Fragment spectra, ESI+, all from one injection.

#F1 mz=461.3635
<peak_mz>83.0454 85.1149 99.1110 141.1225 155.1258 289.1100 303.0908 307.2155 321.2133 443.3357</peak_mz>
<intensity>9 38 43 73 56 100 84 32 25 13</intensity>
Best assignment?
Ion formula C29H49O4+; adduct and structure open. A better scan would help confirm this. Much of the strong signal is not assigned to this ion. tR 20.6 min.

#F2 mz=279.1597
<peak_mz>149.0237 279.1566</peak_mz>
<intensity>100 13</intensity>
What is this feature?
Ion C16H23O4+, likely [M+H]+ of C16H22O4; structure open. Class: Benzene and substituted derivatives. Estimated probability 0.78. tR 20.6 min.
Annotated peaks: 149.0237 C8H5O3+ | 279.1566 C16H23O4+ precursor
Structure candidates for C16H22O4 [M+H]+, most likely first: Dibutyl phthalate, CCCCOC(=O)c1ccccc1C(=O)OCCCC, p=0.26 | Diisobutyl phthalate, CC(C)COC(=O)c1ccccc1C(=O)OCC(C)C, p=0.05 | Octyl hydrogen phthalate, CCCCCCCCOC(=O)c1ccccc1C(=O)O, p=0.05 | none of these, p=0.64

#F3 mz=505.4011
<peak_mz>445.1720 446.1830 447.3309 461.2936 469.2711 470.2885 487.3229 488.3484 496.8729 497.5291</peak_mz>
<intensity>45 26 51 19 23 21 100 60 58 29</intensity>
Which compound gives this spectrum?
Ion formula probably C30H53N2O4+. A better scan would help confirm this. tR 20.7 min.

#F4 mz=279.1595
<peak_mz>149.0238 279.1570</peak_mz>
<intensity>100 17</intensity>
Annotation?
Likely Dibutyl phthalate, CCCCOC(=O)c1ccccc1C(=O)OCCCC or a close isomer (C16H22O4, [M+H]+). Class: Benzene and substituted derivatives. Estimated probability 0.73. tR 20.8 min.
Annotated peaks: 149.0238 C8H5O3+ | 279.1570 C16H23O4+ precursor
Structure candidates for C16H22O4 [M+H]+, most likely first: Dibutyl phthalate, CCCCOC(=O)c1ccccc1C(=O)OCCCC, p=0.73 | Diisobutyl phthalate, CC(C)COC(=O)c1ccccc1C(=O)OCC(C)C, p=0.07 | MEHP, CCCCC(CC)COC(=O)c1ccccc1C(=O)O, p=0.05 | Octyl hydrogen phthalate, CCCCCCCCOC(=O)c1ccccc1C(=O)O, p=0.04 | none of these, p=0.11

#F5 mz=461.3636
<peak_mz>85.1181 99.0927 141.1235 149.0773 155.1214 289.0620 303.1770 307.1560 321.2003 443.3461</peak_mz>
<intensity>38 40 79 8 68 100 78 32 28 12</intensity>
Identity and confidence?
Ion formula C29H49O4+; adduct and structure open. A better scan would help confirm this. Much of the strong signal is not assigned to this ion. tR 20.9 min.

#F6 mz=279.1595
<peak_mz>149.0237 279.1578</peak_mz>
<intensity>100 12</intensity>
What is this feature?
Ion C16H23O4+, likely [M+H]+ of C16H22O4; structure open. Class: Benzene and substituted derivatives. Estimated probability 0.90. tR 20.9 min.
Annotated peaks: 149.0237 C8H5O3+ | 279.1578 C16H23O4+ precursor
Structure candidates for C16H22O4 [M+H]+, most likely first: Dibutyl phthalate, CCCCOC(=O)c1ccccc1C(=O)OCCCC, p=0.30 | Diisobutyl phthalate, CC(C)COC(=O)c1ccccc1C(=O)OCC(C)C, p=0.08 | MEHP, CCCCC(CC)COC(=O)c1ccccc1C(=O)O, p=0.05 | Octyl hydrogen phthalate, CCCCCCCCOC(=O)c1ccccc1C(=O)O, p=0.05 | none of these, p=0.52

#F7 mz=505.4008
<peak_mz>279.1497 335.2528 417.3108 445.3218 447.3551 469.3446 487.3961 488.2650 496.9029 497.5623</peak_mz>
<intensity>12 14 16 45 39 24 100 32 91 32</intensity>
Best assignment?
Ion formula probably C30H53N2O4+. A better scan would help confirm this. tR 21.1 min.

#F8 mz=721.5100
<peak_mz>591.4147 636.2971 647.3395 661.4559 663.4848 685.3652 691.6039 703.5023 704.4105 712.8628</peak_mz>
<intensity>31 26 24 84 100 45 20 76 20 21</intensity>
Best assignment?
Neutral losses: H2O to 703.5023. Tentative formulas, best first: C39H69N4O8+ (51% of fragment height). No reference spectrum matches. tR 21.1 min.

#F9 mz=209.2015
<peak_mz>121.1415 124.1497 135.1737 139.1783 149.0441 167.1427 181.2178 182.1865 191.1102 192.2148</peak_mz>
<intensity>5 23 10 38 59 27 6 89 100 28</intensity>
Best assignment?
Ion formula C13H25N2+; adduct and structure open. A better scan would help confirm this. tR 21.2 min.

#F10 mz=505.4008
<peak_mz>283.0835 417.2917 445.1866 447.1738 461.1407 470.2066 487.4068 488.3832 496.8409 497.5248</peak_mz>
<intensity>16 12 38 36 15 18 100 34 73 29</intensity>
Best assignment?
Ion formula probably C30H53N2O4+. A better scan would help confirm this. tR 21.3 min.

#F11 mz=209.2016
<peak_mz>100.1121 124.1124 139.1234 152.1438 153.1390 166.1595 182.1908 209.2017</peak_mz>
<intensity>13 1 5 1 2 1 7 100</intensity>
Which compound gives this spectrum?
Ion C13H25N2+, likely [M+H]+ of C13H24N2; structure open. Estimated probability 0.82. tR 21.4 min.
Annotated peaks: 100.1121 C6H14N+ | 124.1124 C8H14N+ (loss of C5H11N) | 139.1234 C8H15N2+ (loss of C5H10) | 152.1438 C10H18N+ (loss of C3H7N) | 153.1390 C9H17N2+ (loss of C4H8) | 166.1595 C11H20N+ (loss of C2H5N) | 182.1908 C12H24N+ (loss of HCN) | 209.2017 C13H25N2+ precursor

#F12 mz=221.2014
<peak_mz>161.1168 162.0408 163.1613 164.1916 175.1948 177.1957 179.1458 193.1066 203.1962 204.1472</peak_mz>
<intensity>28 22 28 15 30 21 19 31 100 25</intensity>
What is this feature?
Neutral losses: CH2O2 to 175.1948. No formula scored well. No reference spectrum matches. tR 21.4 min.

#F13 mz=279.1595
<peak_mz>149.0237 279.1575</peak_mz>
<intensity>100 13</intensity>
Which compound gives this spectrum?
Ion C16H23O4+, likely [M+H]+ of C16H22O4; structure open. Class: Benzene and substituted derivatives. Estimated probability 0.77. tR 21.5 min.
Annotated peaks: 149.0237 C8H5O3+ | 279.1575 C16H23O4+ precursor
Structure candidates for C16H22O4 [M+H]+, most likely first: Dibutyl phthalate, CCCCOC(=O)c1ccccc1C(=O)OCCCC, p=0.26 | Diisobutyl phthalate, CC(C)COC(=O)c1ccccc1C(=O)OCC(C)C, p=0.05 | Octyl hydrogen phthalate, CCCCCCCCOC(=O)c1ccccc1C(=O)O, p=0.05 | none of these, p=0.64

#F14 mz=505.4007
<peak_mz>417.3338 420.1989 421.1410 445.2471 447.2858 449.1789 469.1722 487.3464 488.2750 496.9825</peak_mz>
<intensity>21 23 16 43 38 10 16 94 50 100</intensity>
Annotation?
Ion formula probably C30H53N2O4+. A better scan would help confirm this. Much of the strong signal is not assigned to this ion. tR 21.5 min.

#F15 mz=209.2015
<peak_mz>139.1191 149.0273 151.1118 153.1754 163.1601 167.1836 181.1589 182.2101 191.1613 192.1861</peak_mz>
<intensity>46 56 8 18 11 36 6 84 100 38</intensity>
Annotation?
Ion formula C13H25N2+; adduct and structure open. A better scan would help confirm this. tR 21.5 min.

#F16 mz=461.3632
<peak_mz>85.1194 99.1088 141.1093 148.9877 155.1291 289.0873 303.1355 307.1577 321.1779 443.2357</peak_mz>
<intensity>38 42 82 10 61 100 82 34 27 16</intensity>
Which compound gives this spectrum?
Ion formula probably C29H49O4+. A better scan would help confirm this. Much of the strong signal is not assigned to this ion. tR 21.6 min.

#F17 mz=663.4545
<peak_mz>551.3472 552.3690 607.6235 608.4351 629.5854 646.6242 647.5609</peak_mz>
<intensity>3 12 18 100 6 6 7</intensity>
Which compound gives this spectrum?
Likely Tris(2,4-di-tert-butylphenyl)phosphate, CC(C)(C)c1ccc(OP(=O)(Oc2ccc(C(C)(C)C)cc2C(C)(C)C)Oc2ccc(C(C)(C)C)cc2C(C)(C)C)c(C(C)(C)C)c1 (C42H63O4P, [M+H]+). Class: Organic phosphoric acids and derivatives. A better scan would help confirm this. Estimated probability 0.77. tR 21.6 min.
Structure candidates for C42H63O4P [M+H]+, most likely first: Tris(2,4-di-tert-butylphenyl)phosphate, CC(C)(C)c1ccc(OP(=O)(Oc2ccc(C(C)(C)C)cc2C(C)(C)C)Oc2ccc(C(C)(C)C)cc2C(C)(C)C)c(C(C)(C)C)c1, p=0.77 | none of these, p=0.23

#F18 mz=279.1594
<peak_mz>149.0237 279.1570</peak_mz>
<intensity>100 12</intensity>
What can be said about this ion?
Ion C16H23O4+, likely [M+H]+ of C16H22O4; structure open. Class: Benzene and substituted derivatives. Estimated probability 0.90. tR 21.7 min.
Annotated peaks: 149.0237 C8H5O3+ | 279.1570 C16H23O4+ precursor
Structure candidates for C16H22O4 [M+H]+, most likely first: Diisobutyl phthalate, CC(C)COC(=O)c1ccccc1C(=O)OCC(C)C, p=0.23 | Dibutyl phthalate, CCCCOC(=O)c1ccccc1C(=O)OCCCC, p=0.06 | Octyl hydrogen phthalate, CCCCCCCCOC(=O)c1ccccc1C(=O)O, p=0.06 | none of these, p=0.65

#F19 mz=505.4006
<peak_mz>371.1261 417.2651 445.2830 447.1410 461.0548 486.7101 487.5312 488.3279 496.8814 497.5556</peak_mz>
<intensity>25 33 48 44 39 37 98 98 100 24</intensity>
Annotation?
Ion formula probably C30H53N2O4+. A better scan would help confirm this. tR 21.7 min.

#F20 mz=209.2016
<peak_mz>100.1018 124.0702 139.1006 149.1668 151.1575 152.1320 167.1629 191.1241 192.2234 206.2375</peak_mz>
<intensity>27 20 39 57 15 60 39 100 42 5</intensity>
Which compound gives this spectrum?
Ion formula C13H25N2+; adduct and structure open. A better scan would help confirm this. tR 21.8 min.

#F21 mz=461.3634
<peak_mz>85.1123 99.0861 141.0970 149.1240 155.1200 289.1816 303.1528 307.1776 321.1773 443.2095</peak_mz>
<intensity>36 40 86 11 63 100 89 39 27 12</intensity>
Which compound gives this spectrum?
Ion formula probably C29H49O4+. A better scan would help confirm this. Much of the strong signal is not assigned to this ion. tR 21.8 min.

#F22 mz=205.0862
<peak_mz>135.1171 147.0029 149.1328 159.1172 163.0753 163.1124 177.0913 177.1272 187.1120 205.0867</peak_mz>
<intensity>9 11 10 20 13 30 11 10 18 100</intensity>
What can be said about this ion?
Ion formula probably C12H13O3+. tR 21.8 min.

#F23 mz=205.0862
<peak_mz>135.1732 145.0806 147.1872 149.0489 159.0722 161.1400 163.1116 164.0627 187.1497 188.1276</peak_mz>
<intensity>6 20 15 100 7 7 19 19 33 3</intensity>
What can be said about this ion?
Ion formula probably C12H13O3+. A better scan would help confirm this. Much of the strong signal is not assigned to this ion. tR 21.8 min.

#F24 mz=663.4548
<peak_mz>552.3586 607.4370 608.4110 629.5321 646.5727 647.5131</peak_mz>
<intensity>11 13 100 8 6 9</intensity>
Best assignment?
Likely Tris(2,4-di-tert-butylphenyl)phosphate, CC(C)(C)c1ccc(OP(=O)(Oc2ccc(C(C)(C)C)cc2C(C)(C)C)Oc2ccc(C(C)(C)C)cc2C(C)(C)C)c(C(C)(C)C)c1 (C42H63O4P, [M+H]+). Class: Organic phosphoric acids and derivatives. A better scan would help confirm this. Estimated probability 0.77. tR 21.9 min.
Structure candidates for C42H63O4P [M+H]+, most likely first: Tris(2,4-di-tert-butylphenyl)phosphate, CC(C)(C)c1ccc(OP(=O)(Oc2ccc(C(C)(C)C)cc2C(C)(C)C)Oc2ccc(C(C)(C)C)cc2C(C)(C)C)c(C(C)(C)C)c1, p=0.77 | none of these, p=0.23

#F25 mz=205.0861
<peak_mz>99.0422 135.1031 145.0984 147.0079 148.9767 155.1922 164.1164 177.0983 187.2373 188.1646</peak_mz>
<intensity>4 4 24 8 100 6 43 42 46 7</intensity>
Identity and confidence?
Ion formula probably C12H13O3+. A better scan would help confirm this. Much of the strong signal is not assigned to this ion. tR 22.1 min.

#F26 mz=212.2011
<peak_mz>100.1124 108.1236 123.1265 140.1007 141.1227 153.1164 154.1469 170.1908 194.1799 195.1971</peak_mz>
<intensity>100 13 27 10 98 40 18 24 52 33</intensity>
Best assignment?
Neutral losses: C2H2O to 170.1908. Fragments with one fitting formula: 170.1908 C11H24N+, 100.1124 C6H14N+. No formula scored well. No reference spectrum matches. tR 22.1 min.

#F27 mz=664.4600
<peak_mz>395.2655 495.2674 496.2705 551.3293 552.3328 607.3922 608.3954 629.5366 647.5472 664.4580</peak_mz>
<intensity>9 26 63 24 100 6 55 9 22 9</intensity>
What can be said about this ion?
[M+H]+ of C42H63O4P; best candidate, uncertain: Tris(2,4-di-tert-butylphenyl)phosphate, CC(C)(C)c1ccc(OP(=O)(Oc2ccc(C(C)(C)C)cc2C(C)(C)C)Oc2ccc(C(C)(C)C)cc2C(C)(C)C)c(C(C)(C)C)c1. What was isolated is the M+1 isotope of that ion. Estimated probability 0.55. tR 22.1 min.

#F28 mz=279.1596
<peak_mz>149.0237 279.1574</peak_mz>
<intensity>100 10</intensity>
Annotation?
Ion C16H23O4+, likely [M+H]+ of C16H22O4; structure open. Class: Benzene and substituted derivatives. A better scan would help confirm this. Estimated probability 0.79. tR 22.1 min.
Annotated peaks: 149.0237 C8H5O3+ | 279.1574 C16H23O4+ precursor
Structure candidates for C16H22O4 [M+H]+, most likely first: Octyl hydrogen phthalate, CCCCCCCCOC(=O)c1ccccc1C(=O)O, p=0.29 | Diisobutyl phthalate, CC(C)COC(=O)c1ccccc1C(=O)OCC(C)C, p=0.05 | Dibutyl phthalate, CCCCOC(=O)c1ccccc1C(=O)OCCCC, p=0.05 | none of these, p=0.61

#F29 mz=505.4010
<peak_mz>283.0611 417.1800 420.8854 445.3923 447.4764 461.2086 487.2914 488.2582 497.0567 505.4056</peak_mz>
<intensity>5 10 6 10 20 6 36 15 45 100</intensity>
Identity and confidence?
Ion formula probably C30H53N2O4+. A better scan would help confirm this. tR 22.2 min.

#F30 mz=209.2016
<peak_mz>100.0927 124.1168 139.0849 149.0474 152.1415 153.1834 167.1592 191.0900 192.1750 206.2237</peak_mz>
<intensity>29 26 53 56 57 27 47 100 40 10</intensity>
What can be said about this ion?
Ion formula C13H25N2+; adduct and structure open. A better scan would help confirm this. tR 22.2 min.

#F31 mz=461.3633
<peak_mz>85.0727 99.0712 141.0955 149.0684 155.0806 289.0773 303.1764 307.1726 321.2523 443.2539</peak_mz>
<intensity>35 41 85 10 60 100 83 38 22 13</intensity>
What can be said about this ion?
Ion formula C29H49O4+; adduct and structure open. A better scan would help confirm this. Much of the strong signal is not assigned to this ion. tR 22.3 min.

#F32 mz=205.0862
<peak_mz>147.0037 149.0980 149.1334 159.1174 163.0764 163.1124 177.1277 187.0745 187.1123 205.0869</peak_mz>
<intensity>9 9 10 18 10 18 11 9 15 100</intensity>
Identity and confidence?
Ion formula C12H13O3+; adduct and structure open. A better scan would help confirm this. tR 22.3 min.

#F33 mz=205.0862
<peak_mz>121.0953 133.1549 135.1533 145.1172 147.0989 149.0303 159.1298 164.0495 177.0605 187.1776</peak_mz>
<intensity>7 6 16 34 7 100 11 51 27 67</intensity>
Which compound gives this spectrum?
Ion formula C12H13O3+; adduct and structure open. A better scan would help confirm this. Much of the strong signal is not assigned to this ion. tR 22.3 min.

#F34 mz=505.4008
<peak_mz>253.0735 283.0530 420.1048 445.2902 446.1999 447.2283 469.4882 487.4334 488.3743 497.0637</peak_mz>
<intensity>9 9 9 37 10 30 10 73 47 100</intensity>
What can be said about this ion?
Ion formula probably C30H53N2O4+. A better scan would help confirm this. tR 22.4 min.

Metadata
MS platform: LTQ Velos ETD
Method: lipidomics LC-MS/MS positive mode
Run type: blank
Project: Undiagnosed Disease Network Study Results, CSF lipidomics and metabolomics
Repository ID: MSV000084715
